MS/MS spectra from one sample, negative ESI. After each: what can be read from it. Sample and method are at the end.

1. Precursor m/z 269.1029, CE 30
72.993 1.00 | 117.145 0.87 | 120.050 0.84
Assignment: Best ion formula, uncertain: C13H17O6-. A better scan would help confirm this. The spectrum may be mixed. Retention 251 s.

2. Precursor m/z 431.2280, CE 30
59.014 1.00 "C2H3O2-" | 68.462 0.18 | 79.259 0.15 | 136.764 0.15 | 137.829 0.23 | 143.072 0.19 "C7H11O3-" | 215.472 0.18 | 223.599 0.19
Assignment: Best ion formula, uncertain: C21H35O9-. The spectrum may be mixed. Retention 253 s.

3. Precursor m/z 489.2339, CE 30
59.014 1.00 "C2H3O2-" | 61.988 0.23 | 73.029 0.18 "C3H5O2-" | 87.009 0.37 "C3H3O3-" | 281.249 0.27 "C18H33O2-"
Assignment: Best ion formula, uncertain: C23H37O11-. The spectrum may be mixed. Retention 251 s.

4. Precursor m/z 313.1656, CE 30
59.014 1.00 "C2H3O2-" | 87.009 0.39 "C3H3O3-" | 91.022 0.79 | 117.858 0.22 | 313.169 0.38 "C16H25O6- precursor"
Assignment: Best ion formula, uncertain: C16H25O6-. A better scan would help confirm this. The spectrum may be mixed. Retention 254 s.

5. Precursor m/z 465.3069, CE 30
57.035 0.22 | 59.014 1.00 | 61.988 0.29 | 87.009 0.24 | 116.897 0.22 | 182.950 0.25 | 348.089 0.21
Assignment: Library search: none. Candidate ion formulas, none certain: C24H41N4O5- (64% of fragment height). The spectrum may be mixed. Retention 251 s.

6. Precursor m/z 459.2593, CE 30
59.014 0.31 "C2H3O2-" | 99.045 0.08 "C5H7O2-" | 279.233 1.00 "C18H31O2-"
Assignment: Best ion formula, uncertain: C23H39O9-. Another ion of the same compound would help confirm this. The spectrum may be mixed. Retention 254 s.

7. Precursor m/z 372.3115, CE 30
59.014 1.00 "C2H3O2-" | 82.325 0.06 | 90.654 0.05 | 92.346 0.05 | 113.061 0.06 "C6H9O2-" | 163.715 0.05 | 227.929 0.05
Assignment: Likely formula C21H43NO4 ([M-H]-, ion C21H42NO4-). Retention 252 s.

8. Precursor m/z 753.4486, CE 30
257.229 0.24 | 301.217 1.00 "C20H29O2-" | 371.720 0.08 | 555.789 0.08
Assignment: [M-H]- of C44H67O8P; a weak lead is CCC=CCC=CCC=CCC=CCC=CCCCC(=O)OCC(COP(=O)(O)OC)OC(=O)CCCC=CCC=CCC=CCC=CCC=CCC or something close to it. Likely class: Glycerophospholipids. A better scan would help confirm this. Retention 254 s.
Ranked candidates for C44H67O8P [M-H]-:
- CCC=CCC=CCC=CCC=CCC=CCCCC(=O)OCC(COP(=O)(O)OC)OC(=O)CCCC=CCC=CCC=CCC=CCC=CCC 0.58
- not listed 0.42

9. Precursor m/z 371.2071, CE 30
59.014 1.00 "C2H3O2-" | 87.009 0.39 "C3H3O3-" | 111.621 0.22 | 141.048 0.25
Assignment: Composition C19H31O7-; not identified further. The spectrum may be mixed. Retention 252 s.

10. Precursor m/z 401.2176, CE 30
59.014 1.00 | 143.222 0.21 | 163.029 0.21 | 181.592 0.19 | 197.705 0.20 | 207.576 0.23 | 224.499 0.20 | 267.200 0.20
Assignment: Best ion formula, uncertain: C20H33O8-. Much of the strong signal is not assigned to this ion. The spectrum may be mixed. Retention 254 s.

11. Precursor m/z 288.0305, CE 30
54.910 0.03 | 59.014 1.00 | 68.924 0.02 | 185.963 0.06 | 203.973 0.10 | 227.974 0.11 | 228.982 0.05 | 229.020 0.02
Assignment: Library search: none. Candidate ion formulas, none certain: C11H12Cl2N3O2- (69% of fragment height). Top candidate: [M-H]- of C11H13Cl2N3O2. Under C11H12Cl2N3O2-: fragments: 227.974 C8H4Cl2N3O-, 203.973 C6H4Cl2N3O-, 185.963 C6H2Cl2N3-, 59.014 C2H3O2-. The spectrum may be mixed. Retention 254 s.

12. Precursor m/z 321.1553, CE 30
59.014 1.00 "C2H3O2-" | 97.066 0.63 "C6H9O-" | 113.060 0.48 "C6H9O2-" | 267.221 0.33 | 289.712 0.35
Assignment: Best ion formula, uncertain: C14H25O8-. Retention 253 s.

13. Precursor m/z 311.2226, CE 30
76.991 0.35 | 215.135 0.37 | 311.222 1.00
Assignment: Composition C18H31O4-; not identified further. A better scan would help confirm this. The spectrum may be mixed. Retention 253 s.

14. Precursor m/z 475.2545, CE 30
59.014 1.00 "C2H3O2-" | 59.980 0.20 | 113.060 0.20 "C6H9O2-" | 157.985 0.20 | 164.827 0.18 | 260.264 0.20
Assignment: Best ion formula, uncertain: C23H39O10-. A better scan would help confirm this. The spectrum may be mixed. Retention 252 s.

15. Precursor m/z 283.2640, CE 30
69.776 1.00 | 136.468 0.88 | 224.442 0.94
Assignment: Composition C18H35O2-; not identified further. A better scan would help confirm this. Much of the strong signal is not assigned to this ion. Retention 254 s.

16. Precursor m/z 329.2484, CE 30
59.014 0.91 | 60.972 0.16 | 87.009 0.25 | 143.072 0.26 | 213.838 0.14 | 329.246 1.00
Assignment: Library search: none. Candidate ion formulas, none certain: C22H33O2- (35% of fragment height). The spectrum may be mixed. Retention 253 s.

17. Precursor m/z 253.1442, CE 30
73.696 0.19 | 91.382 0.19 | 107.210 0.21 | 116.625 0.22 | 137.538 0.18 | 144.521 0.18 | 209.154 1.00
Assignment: Composition C14H21O4-; not identified further. A better scan would help confirm this. The spectrum may be mixed. Retention 252 s.

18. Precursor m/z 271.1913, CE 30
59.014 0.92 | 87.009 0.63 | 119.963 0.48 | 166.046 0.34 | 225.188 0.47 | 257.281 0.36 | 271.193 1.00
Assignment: Composition C15H27O4-; not identified further. A better scan would help confirm this. The spectrum may be mixed. Retention 253 s.

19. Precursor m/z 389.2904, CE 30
53.313 0.04 | 59.014 1.00 "C2H3O2-" | 87.009 0.06 "C3H3O3-" | 87.080 0.04
Assignment: Best ion formula, uncertain: C21H41O6-. The spectrum may be mixed. Retention 252 s.

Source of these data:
Source: Caenorhabditis elegans
Instrument: Thermo Orbitrap ID-X Tribrid
Study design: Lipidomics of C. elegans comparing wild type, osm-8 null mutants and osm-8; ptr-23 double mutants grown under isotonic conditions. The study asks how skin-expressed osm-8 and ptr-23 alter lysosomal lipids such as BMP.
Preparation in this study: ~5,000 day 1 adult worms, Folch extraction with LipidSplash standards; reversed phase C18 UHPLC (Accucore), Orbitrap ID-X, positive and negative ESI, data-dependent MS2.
Medium: NGM plates with OP50, 51 mM NaCl
Material: whole worms (day 1 adults)
Time: day 1 adult
Method: negative mode lipidomics, C18
Genotype: wild type
Dataset: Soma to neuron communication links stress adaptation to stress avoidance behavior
